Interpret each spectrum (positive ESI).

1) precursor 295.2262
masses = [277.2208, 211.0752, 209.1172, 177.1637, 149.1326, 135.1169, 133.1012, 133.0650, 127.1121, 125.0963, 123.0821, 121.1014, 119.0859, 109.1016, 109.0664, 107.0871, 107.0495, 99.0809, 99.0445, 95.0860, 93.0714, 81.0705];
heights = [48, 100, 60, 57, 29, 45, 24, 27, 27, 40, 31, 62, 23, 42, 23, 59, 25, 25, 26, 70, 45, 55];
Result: Ion C18H31O3+, likely [M+H]+ of C18H30O3; structure open. Estimated probability 0.97. tR 4.4 min.
Peak assignments: 81.0705: C6H9+; 95.0860: C7H11+; 99.0445: C5H7O2+ (C13H24O lost); 99.0809: C6H11O+ (C12H20O2 lost); 107.0495: C7H7O+ (C11H24O2 lost); 109.1016: C8H13+ (C10H18O3 lost); 119.0859: C9H11+ (C9H20O3 lost); 121.1014: C9H13+ (C9H18O3 lost); 125.0963: C8H13O+ (C10H18O2 lost); 127.1121: C8H15O+ (C10H16O2 lost); 133.0650: C9H9O+ (C9H22O2 lost); 135.1169: C10H15+ (C8H16O3 lost); 149.1326: C11H17+ (C7H14O3 lost); 177.1637: C13H21+ (C5H10O3 lost); 209.1172: C12H17O3+ (C6H14 lost)

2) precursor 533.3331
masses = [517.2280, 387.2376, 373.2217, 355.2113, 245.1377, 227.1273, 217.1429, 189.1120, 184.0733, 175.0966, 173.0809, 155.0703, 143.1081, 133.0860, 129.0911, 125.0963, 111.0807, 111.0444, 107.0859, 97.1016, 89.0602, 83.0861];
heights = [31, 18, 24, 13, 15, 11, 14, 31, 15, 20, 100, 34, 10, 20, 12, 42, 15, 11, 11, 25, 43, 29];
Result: Tentative composition C27H49O10+. tR 4.5 min.
Peak assignments: 83.0861: C6H11+; 89.0602: C4H9O2+; 97.1016: C7H13+; 107.0859: C8H11+; 111.0444: C6H7O2+; 111.0807: C7H11O+; 125.0963: C8H13O+; 129.0911: C7H13O2+; 155.0703: C8H11O3+; 173.0809: C8H13O4+; 175.0966: C8H15O4+; 184.0733: C9H12O4+•; 189.1120: C9H17O4+; 227.1273: C12H19O4+; 355.2113: C19H31O6+ (C8H18O4 lost); 373.2217: C19H33O7+ (C8H16O3 lost); 387.2376: C20H35O7+ (C7H14O3 lost)

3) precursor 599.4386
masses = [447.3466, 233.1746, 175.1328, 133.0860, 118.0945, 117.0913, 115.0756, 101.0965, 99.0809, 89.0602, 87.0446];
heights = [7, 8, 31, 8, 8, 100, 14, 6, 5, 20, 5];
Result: [M+H]+ of C30H62O11; a weak lead is PPG (10), CC(O)COC(C)COC(C)COC(C)COC(C)COC(C)COC(C)COC(C)COC(C)COC(C)CO or something close to it. Estimated probability 0.58. tR 4.5 min.
Possible structures for C30H62O11 [M+H]+ (probability): PPG (10), CC(O)COC(C)COC(C)COC(C)COC(C)COC(C)COC(C)COC(C)COC(C)COC(C)CO, p=0.29; something else, p=0.71
Peak assignments: 87.0446: C4H7O2+; 89.0602: C4H9O2+; 99.0809: C6H11O+; 101.0965: C6H13O+; 115.0756: C6H11O2+; 117.0913: C6H13O2+; 175.1328: C9H19O3+; 233.1746: C12H25O4+

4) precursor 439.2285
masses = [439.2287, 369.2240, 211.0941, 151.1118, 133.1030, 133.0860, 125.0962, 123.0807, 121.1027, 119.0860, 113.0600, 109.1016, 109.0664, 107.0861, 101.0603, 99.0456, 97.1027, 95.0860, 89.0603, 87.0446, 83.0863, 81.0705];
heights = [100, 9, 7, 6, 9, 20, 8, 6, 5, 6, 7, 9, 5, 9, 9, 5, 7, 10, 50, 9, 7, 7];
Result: Tentative composition C21H36NaO8+. This scan alone may not settle the call. Estimated probability 0.58. tR 4.4 min.
Peak assignments: 81.0705: C6H9+; 83.0863: C6H11+; 87.0446: C4H7O2+; 89.0603: C4H9O2+; 95.0860: C7H11+; 101.0603: C5H9O2+; 107.0861: C8H11+; 109.1016: C8H13+; 113.0600: C6H9O2+; 119.0860: C9H11+; 123.0807: C8H11O+; 125.0962: C8H13O+; 151.1118: C10H15O+; 211.0941: C9H16NaO4+; 369.2240: C18H34NaO6+ (C3H2O2 lost); 439.2287: C21H36NaO8+ (precursor)

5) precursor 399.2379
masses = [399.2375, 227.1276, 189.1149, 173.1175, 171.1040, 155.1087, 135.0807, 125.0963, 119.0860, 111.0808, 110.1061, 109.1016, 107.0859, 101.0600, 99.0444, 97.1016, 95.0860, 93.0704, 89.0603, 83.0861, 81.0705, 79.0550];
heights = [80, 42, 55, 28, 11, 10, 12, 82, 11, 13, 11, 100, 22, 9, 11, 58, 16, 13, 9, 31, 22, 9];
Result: Ion C21H35O7+, likely [M+H]+ of C21H34O7; structure open. Estimated probability 0.72. tR 4.4 min.
Peak assignments: 79.0550: C6H7+; 81.0705: C6H9+; 83.0861: C6H11+; 89.0603: C4H9O2+; 93.0704: C7H9+; 95.0860: C7H11+; 97.1016: C7H13+; 99.0444: C5H7O2+; 101.0600: C5H9O2+; 107.0859: C8H11+; 109.1016: C8H13+; 111.0808: C7H11O+; 119.0860: C9H11+; 125.0963: C8H13O+; 135.0807: C9H11O+; 173.1175: C9H17O3+; 227.1276: C12H19O4+ (C9H16O3 lost); 399.2375: C21H35O7+ (precursor)

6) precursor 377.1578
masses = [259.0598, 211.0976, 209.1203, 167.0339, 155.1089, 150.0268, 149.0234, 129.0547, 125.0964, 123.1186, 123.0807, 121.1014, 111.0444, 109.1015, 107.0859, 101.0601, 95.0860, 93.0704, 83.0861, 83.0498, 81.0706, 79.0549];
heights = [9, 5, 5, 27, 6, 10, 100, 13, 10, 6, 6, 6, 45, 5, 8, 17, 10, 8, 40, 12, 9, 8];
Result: Tentative composition C20H25O7+. Another ion of the same compound would help confirm this. Estimated probability 0.85. tR 4.4 min.
Peak assignments: 79.0549: C6H7+; 81.0706: C6H9+; 83.0498: C5H7O+; 83.0861: C6H11+; 93.0704: C7H9+; 95.0860: C7H11+; 101.0601: C5H9O2+; 107.0859: C8H11+; 109.1015: C8H13+; 111.0444: C6H7O2+; 121.1014: C9H13+; 123.0807: C8H11O+; 125.0964: C8H13O+; 129.0547: C6H9O3+; 149.0234: C8H5O3+; 167.0339: C8H7O4+; 211.0976: C11H15O4+ (C9H10O3 lost); 259.0598: C14H11O5+ (C6H14O2 lost)

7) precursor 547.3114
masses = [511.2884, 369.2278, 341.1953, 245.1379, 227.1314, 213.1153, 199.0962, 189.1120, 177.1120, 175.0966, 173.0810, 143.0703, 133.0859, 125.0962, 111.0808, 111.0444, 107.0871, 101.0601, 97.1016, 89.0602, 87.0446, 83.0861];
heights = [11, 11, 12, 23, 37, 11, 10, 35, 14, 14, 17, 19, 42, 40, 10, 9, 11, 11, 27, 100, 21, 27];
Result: Tentative composition C27H47O11+. tR 4.5 min.
Peak assignments: 83.0861: C6H11+; 87.0446: C4H7O2+; 89.0602: C4H9O2+; 97.1016: C7H13+; 101.0601: C5H9O2+; 111.0444: C6H7O2+; 111.0808: C7H11O+; 125.0962: C8H13O+; 143.0703: C7H11O3+; 173.0810: C8H13O4+; 175.0966: C8H15O4+; 177.1120: C8H17O4+; 189.1120: C9H17O4+; 199.0962: C10H15O4+; 245.1379: C12H21O5+; 341.1953: C18H29O6+; 369.2278: C20H33O6+ (C7H14O5 lost)

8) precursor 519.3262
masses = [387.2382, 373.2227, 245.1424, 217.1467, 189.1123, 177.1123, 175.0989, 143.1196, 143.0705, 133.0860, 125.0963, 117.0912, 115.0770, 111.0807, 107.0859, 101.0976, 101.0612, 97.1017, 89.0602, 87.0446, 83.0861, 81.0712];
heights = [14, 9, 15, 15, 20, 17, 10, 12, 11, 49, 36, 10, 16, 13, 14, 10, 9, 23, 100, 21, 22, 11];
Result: Tentative composition C25H47N2O9+. Another ion of the same compound would help confirm this. Estimated probability 0.52. tR 4.3 min.
Peak assignments: 83.0861: C6H11+; 87.0446: C4H7O2+; 89.0602: C4H9O2+; 97.1017: C7H13+; 107.0859: C8H11+; 111.0807: C7H11O+; 117.0912: C6H13O2+; 125.0963: C8H13O+; 143.0705: C7H11O3+; 175.0989: C11H13NO+•; 177.1123: C8H17O4+; 189.1123: C9H17O4+; 217.1467: C14H19NO+•; 245.1424: C15H19NO2+•; 373.2227: C19H33O7+ (C6H14N2O2 lost); 387.2382: C20H35O7+ (C5H12N2O2 lost)

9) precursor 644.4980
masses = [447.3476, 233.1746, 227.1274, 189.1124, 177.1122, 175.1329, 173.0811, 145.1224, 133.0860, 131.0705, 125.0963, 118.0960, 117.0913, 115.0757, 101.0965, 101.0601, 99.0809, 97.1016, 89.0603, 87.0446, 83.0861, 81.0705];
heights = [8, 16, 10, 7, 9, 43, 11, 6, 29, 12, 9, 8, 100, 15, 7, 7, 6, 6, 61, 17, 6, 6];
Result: Low-mass fragments fit 131.0705 C6H11O3+, 125.0963 C8H13O+, 117.0913 C6H13O2+, 115.0757 C6H11O2+, 101.0965 C6H13O+, 101.0601 C5H9O2+, 99.0809 C6H11O+, 97.1016 C7H13+, 89.0603 C4H9O2+, 87.0446 C4H7O2+, 83.0861 C6H11+, 81.0705 C6H9+. tR 4.5 min.

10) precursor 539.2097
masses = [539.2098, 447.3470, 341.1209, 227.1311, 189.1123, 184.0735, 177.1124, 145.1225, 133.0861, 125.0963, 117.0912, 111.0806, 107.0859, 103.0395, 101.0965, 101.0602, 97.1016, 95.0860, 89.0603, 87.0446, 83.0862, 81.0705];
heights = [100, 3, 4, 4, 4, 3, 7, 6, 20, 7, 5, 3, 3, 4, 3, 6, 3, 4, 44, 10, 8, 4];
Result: Ion C24H36NaO12+, likely [M+Na]+ of C24H36O12; structure open. Another ion of the same compound would help confirm this. Estimated probability 0.71. tR 4.5 min.
Peak assignments: 81.0705: C6H9+; 83.0862: C6H11+; 87.0446: C4H7O2+; 89.0603: C4H9O2+; 95.0860: C7H11+; 97.1016: C7H13+; 101.0602: C5H9O2+; 101.0965: C6H13O+; 103.0395: C4H7O3+; 107.0859: C8H11+; 111.0806: C7H11O+; 117.0912: C6H13O2+; 125.0963: C8H13O+; 145.1225: C8H17O2+; 177.1124: C8H17O4+; 189.1123: C9H17O4+; 341.1209: C14H22NaO8+ (C10H14O4 lost); 539.2098: C24H36NaO12+ (precursor)

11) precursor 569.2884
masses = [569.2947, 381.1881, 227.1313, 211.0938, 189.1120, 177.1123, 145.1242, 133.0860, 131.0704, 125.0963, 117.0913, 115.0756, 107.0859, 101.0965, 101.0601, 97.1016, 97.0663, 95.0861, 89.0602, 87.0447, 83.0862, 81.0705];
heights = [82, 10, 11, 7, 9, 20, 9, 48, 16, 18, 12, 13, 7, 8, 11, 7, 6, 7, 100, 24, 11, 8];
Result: Low-mass fragments fit 125.0963 C8H13O+, 117.0913 C6H13O2+, 115.0756 C6H11O2+, 107.0859 C8H11+, 101.0965 C6H13O+, 101.0601 C5H9O2+, 97.1016 C7H13+, 95.0861 C7H11+, 89.0602 C4H9O2+, 87.0447 C4H7O2+, 83.0862 C6H11+, 81.0705 C6H9+. tR 4.5 min.

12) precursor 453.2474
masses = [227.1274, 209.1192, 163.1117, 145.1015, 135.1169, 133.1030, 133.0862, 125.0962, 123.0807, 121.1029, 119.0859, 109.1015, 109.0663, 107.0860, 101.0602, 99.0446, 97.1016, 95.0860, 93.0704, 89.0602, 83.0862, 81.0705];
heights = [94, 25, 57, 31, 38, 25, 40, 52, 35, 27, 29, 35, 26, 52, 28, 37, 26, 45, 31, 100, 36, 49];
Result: Possibly a dimer of the ion at 227.1274. Tentative formulas, best first: C24H37O8+, score 0.79. Assuming C24H37O8+: assigned ions: 227.1274 C12H19O4+, 163.1117 C11H15O+, 145.1015 C11H13+, 135.1169 C10H15+, 125.0962 C8H13O+, 123.0807 C8H11O+, 119.0859 C9H11+, 109.1015 C8H13+, 107.0860 C8H11+, 101.0602 C5H9O2+, 99.0446 C5H7O2+, 97.1016 C7H13+, 95.0860 C7H11+, 93.0704 C7H9+, 89.0602 C4H9O2+, 83.0862 C6H11+, 81.0705 C6H9+. tR 4.4 min.

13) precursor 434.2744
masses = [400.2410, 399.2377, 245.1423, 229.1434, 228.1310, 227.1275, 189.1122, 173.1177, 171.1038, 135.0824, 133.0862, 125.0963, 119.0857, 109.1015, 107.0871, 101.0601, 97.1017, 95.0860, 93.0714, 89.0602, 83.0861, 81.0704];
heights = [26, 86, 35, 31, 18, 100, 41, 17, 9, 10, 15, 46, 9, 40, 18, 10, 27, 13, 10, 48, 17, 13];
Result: Ion C21H40NO8+, likely [M+NH4]+ of C21H36O8; structure open. Estimated probability 0.97. tR 4.4 min.
Peak assignments: 81.0704: C6H9+; 83.0861: C6H11+; 89.0602: C4H9O2+; 95.0860: C7H11+; 97.1017: C7H13+; 101.0601: C5H9O2+; 109.1015: C8H13+; 119.0857: C9H11+; 125.0963: C8H13O+; 173.1177: C9H17O3+; 189.1122: C9H17O4+; 227.1275: C12H19O4+; 229.1434: C12H21O4+; 399.2377: C21H35O7+ (H2O + NH3 lost)

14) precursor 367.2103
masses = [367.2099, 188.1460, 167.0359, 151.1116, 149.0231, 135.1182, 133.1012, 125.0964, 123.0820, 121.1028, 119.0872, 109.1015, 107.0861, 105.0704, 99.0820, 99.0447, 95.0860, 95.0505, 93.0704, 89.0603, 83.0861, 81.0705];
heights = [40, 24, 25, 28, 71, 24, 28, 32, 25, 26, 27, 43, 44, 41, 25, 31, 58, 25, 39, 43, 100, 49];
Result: The ion is C20H31O6+. This scan alone may not settle the call. tR 4.6 min.

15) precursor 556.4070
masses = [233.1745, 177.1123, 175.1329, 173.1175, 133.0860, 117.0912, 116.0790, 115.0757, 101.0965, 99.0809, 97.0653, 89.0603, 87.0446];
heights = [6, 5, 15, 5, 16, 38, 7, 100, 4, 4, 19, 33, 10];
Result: Ion C27H58NO10+, likely [M+NH4]+ of C27H54O10; structure open. This scan alone may not settle the call. Estimated probability 0.86. tR 4.4 min.
Peak assignments: 87.0446: C4H7O2+; 89.0603: C4H9O2+; 97.0653: C6H9O+; 99.0809: C6H11O+; 101.0965: C6H13O+; 115.0757: C6H11O2+; 117.0912: C6H13O2+; 173.1175: C9H17O3+; 175.1329: C9H19O3+; 177.1123: C8H17O4+; 233.1745: C12H25O4+

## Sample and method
Listed for the study as a whole: Homo sapiens, environmental samples
MS platform: Orbitrap (Q-Exactive)
Study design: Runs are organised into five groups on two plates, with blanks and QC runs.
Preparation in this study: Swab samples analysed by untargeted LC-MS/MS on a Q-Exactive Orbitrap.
Material: swab
